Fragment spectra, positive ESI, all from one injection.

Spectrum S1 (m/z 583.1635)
intense [over 50%] | 583.1630 [C24H32NaO15+ (precursor)]
moderate [10 to 50%] | 361.0887 [C16H18NaO8+], 379.0990 [C16H20NaO9+]
faint [up to 10%] | 82.9023, 88.0830, 167.0316 [C6H8NaO4+], 167.1417 [C9H20NaO+], 238.1628, 245.0631 [C8H14NaO7+], 271.2523, 271.2790, 352.3906, 426.3656, 549.9473
Call: [M+Na]+ of C24H32O15; a weak lead is COc1cc(C=CC(=O)OC2C(O)C(CO)OC2(CO)OC2OC(COC(C)=O)C(O)C(O)C2O)ccc1O or something close to it. Likely class: Cinnamic acids and derivatives. It comes off at 240 s.
Structure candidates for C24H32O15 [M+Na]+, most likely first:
- COc1cc(C=CC(=O)OC2C(O)C(CO)OC2(CO)OC2OC(COC(C)=O)C(O)C(O)C2O)ccc1O 18%
- COc1cc(C=CC(=O)OCC2OC(CO)(OC3OC(COC(C)=O)C(O)C(O)C3O)C(O)C2O)ccc1O 9%
- COc1cc(C=CC(=O)OC2C(O)C(CO)OC2(CO)OC2OC(CO)C(O)C(O)C2OC(C)=O)ccc1O (in silico) 6%
- other 67%

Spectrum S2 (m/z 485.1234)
intense [over 50%] | 411.1220 [C26H19O5+], 439.1172 [C27H19O6+], 457.1280 [C27H21O7+]
moderate [10 to 50%] | 421.1075 [C27H17O5+], 467.1122 [C28H19O7+]
faint [up to 10%] | 89.1191, 230.9654, 232.2226, 393.1133 [C26H17O4+], 403.0934, 449.1024 [C28H17O6+], 475.8290
Call: Best ion formula, uncertain: C28H21O8+. It comes off at 243 s.
Structure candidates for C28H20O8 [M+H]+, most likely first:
- COc1ccc(-c2oc3ccc4c(=O)c(-c5ccc6c(c5)OCCO6)coc4c3c2CC(=O)O)cc1 11%
- other 89%

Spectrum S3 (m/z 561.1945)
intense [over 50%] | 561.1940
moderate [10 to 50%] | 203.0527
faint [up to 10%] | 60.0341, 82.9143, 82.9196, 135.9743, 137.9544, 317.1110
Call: Best ion formula, uncertain: C26H34NaO12+. It comes off at 246 s.

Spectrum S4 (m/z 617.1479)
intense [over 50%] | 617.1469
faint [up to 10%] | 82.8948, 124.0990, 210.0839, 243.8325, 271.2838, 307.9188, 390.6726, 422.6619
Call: Ion formula C27H30NaO15+; adduct and structure open. This scan alone may not settle the call. It comes off at 255 s.

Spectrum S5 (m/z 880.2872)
intense [over 50%] | 177.0546 [C10H9O3+]
moderate [10 to 50%] | 169.0500 [C8H9O4+], 345.0972 [C18H17O7+]
faint [up to 10%] | 82.9094, 109.0290 [C6H5O2+], 118.0513, 127.0389 [C6H7O3+], 265.0958, 285.0762 [C16H13O5+], 303.0867 [C16H15O6+], 317.7491, 319.9638, 337.2836, 386.8068, 557.1608, 584.6214, 746.1775 [C30H36NO21+]
Call: [M+NH4]+ of C40H46O21; a weak lead is COc1cc(C=CC(=O)OCC2OC(COC(C)=O)(OC3OC(COC(C)=O)C(O)C(OC(C)=O)C3OC(C)=O)C(OC(=O)C=Cc3ccc(O)c(OC)c3)C2O)ccc1O or something close to it. Likely class: Carboxylic acids and derivatives. It comes off at 408 s.
Structure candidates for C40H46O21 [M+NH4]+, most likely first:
- COc1cc(C=CC(=O)OCC2OC(COC(C)=O)(OC3OC(COC(C)=O)C(OC(C)=O)C(O)C3OC(C)=O)C(OC(=O)C=Cc3ccc(O)c(OC)c3)C2O)ccc1O 30%
- COc1cc(C=CC(=O)OCC2OC(COC(C)=O)(OC3OC(COC(C)=O)C(O)C(OC(C)=O)C3OC(C)=O)C(OC(=O)C=Cc3ccc(O)c(OC)c3)C2O)ccc1O 19%
- COc1cc(C=CC(=O)OCC2OC(COC(C)=O)(OC3OC(COC(C)=O)C(OC(C)=O)C(OC(C)=O)C3O)C(OC(=O)C=Cc3ccc(O)c(OC)c3)C2O)ccc1O 9%
- other 42%

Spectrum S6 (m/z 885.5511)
intense [over 50%] | 547.2336 [C33H31N4O4+], 607.2544 [C35H35N4O6+]
moderate [10 to 50%] | 579.2599 [C34H35N4O5+], 606.2461 [C35H34N4O6+•], 885.5496 [C55H73N4O6+ (precursor)]
faint [up to 10%] | 546.2237, 857.5563 [C54H73N4O5+]
Call: [M+H]+ of C55H72N4O6; a weak lead is Pheophytin-b, C=Cc1c(C)c2cc3nc(c4c5[nH]c(cc6nc(cc1[nH]2)C(C=O)=C6CC)c(C)c5C(=O)C4C(=O)OC)C(CCC(=O)OCC=C(C)CCCC(C)CCCC(C)CCCC(C)C)C3C or something close to it. Likely class: Tetrapyrroles and derivatives. It comes off at 447 s.
Structure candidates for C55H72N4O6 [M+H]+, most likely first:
- Pheophytin-b, C=Cc1c(C)c2cc3nc(c4c5[nH]c(cc6nc(cc1[nH]2)C(C=O)=C6CC)c(C)c5C(=O)C4C(=O)OC)C(CCC(=O)OCC=C(C)CCCC(C)CCCC(C)CCCC(C)C)C3C 67%
- other 33%

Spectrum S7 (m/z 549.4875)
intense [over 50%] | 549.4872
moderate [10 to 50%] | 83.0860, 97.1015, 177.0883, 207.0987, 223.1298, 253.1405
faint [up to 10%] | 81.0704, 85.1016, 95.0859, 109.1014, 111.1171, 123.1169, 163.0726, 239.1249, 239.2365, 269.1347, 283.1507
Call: Ion formula C35H65O4+; adduct and structure open. This scan alone may not settle the call. It comes off at 448 s.

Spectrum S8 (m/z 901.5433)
intense [over 50%] | 605.2386 [C35H33N4O6+], 623.2484 [C35H35N4O7+]
moderate [10 to 50%] | 545.2180 [C33H29N4O4+], 563.2263, 573.2121 [C34H29N4O5+], 591.2638 [C35H35N4O5+], 622.2365, 901.5568 [C55H73N4O7+ (precursor)]
faint [up to 10%] | 69.0707, 517.2224, 529.2249, 535.2303, 547.2328, 562.2191, 595.2572 [C34H35N4O6+], 621.2330, 873.5468, 883.5240
Call: Best ion formula, uncertain: C55H73N4O7+. It comes off at 460 s.
Structure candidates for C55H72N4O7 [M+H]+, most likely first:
- C=Cc1c(C)c2cc3nc(c4c5[nH]c(cc6nc(cc1[nH]2)C(C=O)=C6CC)c(C)c5C(=O)C4(O)C(=O)OC)C(CCC(=O)OCC=C(C)CCCC(C)CCCC(C)CCCC(C)C)C3C 43%
- other 57%

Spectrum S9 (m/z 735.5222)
intense [over 50%] | 177.0882, 193.1195, 223.1300
moderate [10 to 50%] | 207.0987, 253.1405, 269.1717 [C13H26NaO4+]
faint [up to 10%] | 59.0498 [C3H7O+], 131.1066 [C7H15O2+], 209.1505, 239.1611 [C12H24NaO3+], 267.1562, 309.2033, 339.2136
Call: Best ion formula, uncertain: C37H76NaO12+. This ion alone may not settle the call. It comes off at 476 s.

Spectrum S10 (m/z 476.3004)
intense [over 50%] | 191.1065 [C12H15O2+ (piece *C(C)(C)c1ccc(OCC2CO2)cc1)]
moderate [10 to 50%] | 135.0804 [C9H11O+], 173.0961 [C12H13O+]
faint [up to 10%] | 253.1436, 309.2059 [C18H29O4+ (piece *C(C)(C)c1ccc(OCC(O)COCCOCCCC)cc1)], 323.1638
Call: Likely CCCCOCCOCC(O)COc1ccc(C(C)(C)c2ccc(OCC3CO3)cc2)cc1 (C27H38O6, [M+NH4]+). Likely class: Benzene and substituted derivatives. It comes off at 484 s.
Structure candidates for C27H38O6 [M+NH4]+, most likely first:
- CCCCOCCOCC(O)COc1ccc(C(C)(C)c2ccc(OCC3CO3)cc2)cc1 78%
- other 22%

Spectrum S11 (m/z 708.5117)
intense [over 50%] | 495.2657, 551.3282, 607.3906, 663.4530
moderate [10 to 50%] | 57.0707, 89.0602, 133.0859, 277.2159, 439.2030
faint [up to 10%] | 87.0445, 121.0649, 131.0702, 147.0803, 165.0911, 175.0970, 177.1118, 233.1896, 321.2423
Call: Mass differences fit C2H7N to 663.4530. Fragments with one fitting formula: 89.0602 C4H9O2+, 87.0445 C4H7O2+, 57.0707 C4H9+. Formula: undetermined. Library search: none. It comes off at 487 s.

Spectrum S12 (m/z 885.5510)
intense [over 50%] | 547.2336 [C33H31N4O4+], 607.2546 [C35H35N4O6+]
moderate [10 to 50%] | 579.2592 [C34H35N4O5+], 606.2467 [C35H34N4O6+•], 885.5510 [C55H73N4O6+ (precursor)]
faint [up to 10%] | 519.2380, 857.5552 [C54H73N4O5+]
Call: [M+H]+ of C55H72N4O6; a weak lead is Pheophytin-b, C=Cc1c(C)c2cc3nc(c4c5[nH]c(cc6nc(cc1[nH]2)C(C=O)=C6CC)c(C)c5C(=O)C4C(=O)OC)C(CCC(=O)OCC=C(C)CCCC(C)CCCC(C)CCCC(C)C)C3C or something close to it. Likely class: Tetrapyrroles and derivatives. It comes off at 487 s.
Structure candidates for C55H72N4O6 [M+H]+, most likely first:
- Pheophytin-b, C=Cc1c(C)c2cc3nc(c4c5[nH]c(cc6nc(cc1[nH]2)C(C=O)=C6CC)c(C)c5C(=O)C4C(=O)OC)C(CCC(=O)OCC=C(C)CCCC(C)CCCC(C)CCCC(C)C)C3C 67%
- other 33%

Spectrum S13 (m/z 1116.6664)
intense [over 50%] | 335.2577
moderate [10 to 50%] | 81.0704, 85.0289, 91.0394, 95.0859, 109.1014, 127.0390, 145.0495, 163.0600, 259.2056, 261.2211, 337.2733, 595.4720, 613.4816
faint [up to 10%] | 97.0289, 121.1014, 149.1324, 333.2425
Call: Fragments with one fitting formula: 149.1324 C11H17+, 121.1014 C9H13+, 109.1014 C8H13+, 97.0289 C5H5O2+, 95.0859 C7H11+, 91.0394 C3H7O3+, 85.0289 C4H5O2+, 81.0704 C6H9+. Formula: undetermined. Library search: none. It comes off at 497 s.

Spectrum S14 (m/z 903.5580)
intense [over 50%] | 625.2632 [C35H37N4O7+], 903.5647 [C55H75N4O7+ (precursor)]
moderate [10 to 50%] | 177.0882, 191.1064 [C12H15O2+], 207.0989, 503.2429, 531.2384, 537.2491 [C32H33N4O4+], 538.2572, 565.2402, 581.2780 [C34H37N4O5+], 591.2608 [C35H35N4O5+], 592.2717 [C37H38NO6+], 606.2429, 607.2538 [C35H35N4O6+], 624.2527, 870.5640, 885.5513 [C55H73N4O6+]
Call: [M+H]+ of C55H74N4O7; a weak lead is C=Cc1c(C)c2cc3nc(c4c5nc(cc6[nH]c(cc1[nH]2)c(C)c6CC)C(C)=C5C(=O)OC4(O)C(=O)OC)C(CCC(=O)OCC=C(C)CCCC(C)CCCC(C)CCCC(C)C)C3C or something close to it. It comes off at 499 s.
Structure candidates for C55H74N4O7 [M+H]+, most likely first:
- C=Cc1c(C)c2cc3nc(c4c5nc(cc6[nH]c(cc1[nH]2)c(C)c6CC)C(C)=C5C(=O)OC4(O)C(=O)OC)C(CCC(=O)OCC=C(C)CCCC(C)CCCC(C)CCCC(C)C)C3C 59%
- other 41%

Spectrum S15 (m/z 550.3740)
intense [over 50%] | 265.1795 [C16H25O3+]
moderate [10 to 50%] | 135.0804 [C9H11O+], 309.2057 [C18H29O4+]
faint [up to 10%] | 75.0446, 131.1066 [C7H15O2+], 173.0960 [C12H13O+], 175.1116, 191.1063, 209.1170, 235.1327, 253.1431 [C14H21O4+]
Call: Tentatively CCCCOCCOCC(O)COc1ccc(C(C)(C)c2ccc(OCC(O)COCCCC)cc2)cc1 (C31H48O7, [M+NH4]+). Likely class: Benzene and substituted derivatives. It comes off at 501 s.
Structure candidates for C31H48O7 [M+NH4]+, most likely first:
- CCCCOCCOCC(O)COc1ccc(C(C)(C)c2ccc(OCC(O)COCCCC)cc2)cc1 65%
- CC(C)COCCOCC(O)COc1ccc(C(C)(C)c2ccc(OCC(O)COCC(C)C)cc2)cc1 (in silico) 3%
- other 32%

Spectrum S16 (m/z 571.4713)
intense [over 50%] | 571.4719 [C37H63O4+ (precursor)]
moderate [10 to 50%] | 55.0550 [C4H7+], 57.0706 [C4H9+], 67.0549 [C5H7+], 69.0705 [C5H9+], 71.0862 [C5H11+], 79.0548 [C6H7+], 81.0704 [C6H9+], 83.0860 [C6H11+], 93.0703 [C7H9+], 95.0859 [C7H11+], 97.1015 [C7H13+], 107.0857 [C8H11+], 109.1014 [C8H13+], 111.1171 [C8H15+], 121.1013 [C9H13+], 135.1168 [C10H15+]
faint [up to 10%] | 119.0858 [C9H11+]
Call: Best ion formula, uncertain: C37H63O4+. It comes off at 503 s.

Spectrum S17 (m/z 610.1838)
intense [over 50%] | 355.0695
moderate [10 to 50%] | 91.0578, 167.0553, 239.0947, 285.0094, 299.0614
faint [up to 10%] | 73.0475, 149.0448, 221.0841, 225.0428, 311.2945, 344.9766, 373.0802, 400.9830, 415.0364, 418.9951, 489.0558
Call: Likely siloxane background ion. It comes off at 503 s.

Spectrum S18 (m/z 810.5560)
intense [over 50%] | 89.0602 [C4H9O2+], 133.0859 [C6H13O3+]
moderate [10 to 50%] | 57.0706 [C4H9+], 71.0862 [C5H11+], 85.1016 [C6H13+], 87.0445 [C4H7O2+], 131.0702 [C6H11O3+], 177.1120 [C8H17O4+], 247.2056 [C17H27O+], 291.2316 [C19H31O2+]
faint [up to 10%] | 121.0650 [C8H9O+], 147.0802 [C10H11O+], 165.0909 [C10H13O2+], 175.0965 [C8H15O4+], 273.2213 [C19H29O+], 313.2741, 335.2582 [C21H35O3+], 810.5576 [C41H80NO14+ (precursor)]
Call: [M+NH4]+ of C41H76O14; a weak lead is CCCCCCCCCc1ccc(OCCOCCOCCOCCOCCOCCOCCOCCOCCOCCOCCOCCOCCO)cc1 or something close to it. It comes off at 505 s.
Structure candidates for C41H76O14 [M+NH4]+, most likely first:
- CCCCCCCCCc1ccc(OCCOCCOCCOCCOCCOCCOCCOCCOCCOCCOCCOCCOCCO)cc1 23%
- CCCCCCC(C)(C)c1ccc(OCCOCCOCCOCCOCCOCCOCCOCCOCCOCCOCCOCCOCCO)cc1 5%
- CCC(C)CCC(CC)c1ccc(OCCOCCOCCOCCOCCOCCOCCOCCOCCOCCOCCOCCOCCO)cc1 5%
- CCCCCC(C)(CC)c1ccc(OCCOCCOCCOCCOCCOCCOCCOCCOCCOCCOCCOCCOCCO)cc1 3%
- other 64%

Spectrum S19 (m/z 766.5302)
intense [over 50%] | 89.0602 [C4H9O2+], 133.0859 [C6H13O3+]
moderate [10 to 50%] | 57.0706 [C4H9+], 71.0861 [C5H11+], 85.1017 [C6H13+], 87.0445 [C4H7O2+], 131.0703 [C6H11O3+], 177.1120 [C8H17O4+], 195.0028, 247.2054 [C17H27O+], 291.2315 [C19H31O2+]
faint [up to 10%] | 121.0650 [C8H9O+], 147.0801 [C10H11O+], 165.0910 [C10H13O2+], 175.0964 [C8H15O4+], 221.1376 [C10H21O5+], 273.2203 [C19H29O+], 335.2575 [C21H35O3+]
Call: [M+NH4]+ of C39H72O13; a weak lead is CCCCCCCCCc1ccc(OCCOCCOCCOCCOCCOCCOCCOCCOCCOCCOCCOCCO)cc1 or something close to it. It comes off at 506 s.
Structure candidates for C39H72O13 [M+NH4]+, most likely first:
- CCCCCCCCCc1ccc(OCCOCCOCCOCCOCCOCCOCCOCCOCCOCCOCCOCCO)cc1 33%
- CCCCCCC(C)(C)c1ccc(OCCOCCOCCOCCOCCOCCOCCOCCOCCOCCOCCOCCO)cc1 4%
- other 63%

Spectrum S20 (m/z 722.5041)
intense [over 50%] | 89.0601 [C4H9O2+], 133.0859 [C6H13O3+]
moderate [10 to 50%] | 57.0706 [C4H9+], 71.0861 [C5H11+], 85.1017 [C6H13+], 87.0445 [C4H7O2+], 131.0702 [C6H11O3+], 177.1120 [C8H17O4+], 247.2055 [C17H27O+], 291.2316 [C19H31O2+]
faint [up to 10%] | 121.0648 [C8H9O+], 147.0804 [C10H11O+], 165.0909 [C10H13O2+], 175.0968 [C8H15O4+], 273.2213 [C19H29O+], 335.2583 [C21H35O3+], 705.4749, 722.4994 [C37H72NO12+ (precursor)]
Call: [M+NH4]+ of C37H68O12; a weak lead is CCCCCCCCCc1ccc(OCCOCCOCCOCCOCCOCCOCCOCCOCCOCCOCCO)cc1 or something close to it. Likely class: Phenol ethers. It comes off at 507 s.
Structure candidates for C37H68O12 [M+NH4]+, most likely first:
- CCCCCCCCCc1ccc(OCCOCCOCCOCCOCCOCCOCCOCCOCCOCCOCCO)cc1 37%
- CCCCCCC(C)(C)c1ccc(OCCOCCOCCOCCOCCOCCOCCOCCOCCOCCOCCO)cc1 11%
- CCC(C)CCC(CC)c1ccc(OCCOCCOCCOCCOCCOCCOCCOCCOCCOCCOCCO)cc1 6%
- other 46%

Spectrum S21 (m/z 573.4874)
intense [over 50%] | 313.2732 [C19H37O3+]
moderate [10 to 50%] | 155.0102, 573.4865 [C37H65O4+ (precursor)]
faint [up to 10%] | 81.0704, 83.0860, 85.1016, 95.0859 [C7H11+], 97.1015, 109.1014, 121.1014, 239.2366 [C16H31O+], 317.0629, 335.0732, 393.2400, 401.2894, 537.2816
Call: Best ion formula, uncertain: C37H65O4+. This scan alone may not settle the call. It comes off at 509 s.

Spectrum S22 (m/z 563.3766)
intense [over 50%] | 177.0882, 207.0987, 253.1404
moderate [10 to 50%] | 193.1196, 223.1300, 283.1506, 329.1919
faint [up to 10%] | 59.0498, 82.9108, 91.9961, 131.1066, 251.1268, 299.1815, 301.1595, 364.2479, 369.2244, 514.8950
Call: Formula: undetermined. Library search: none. It comes off at 511 s.

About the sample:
Organism or sample type: Schoenoplectus pungens
Instrument: Orbitrap Fusion
Setting: botanical garden, adult live plants
Material: flower
Study: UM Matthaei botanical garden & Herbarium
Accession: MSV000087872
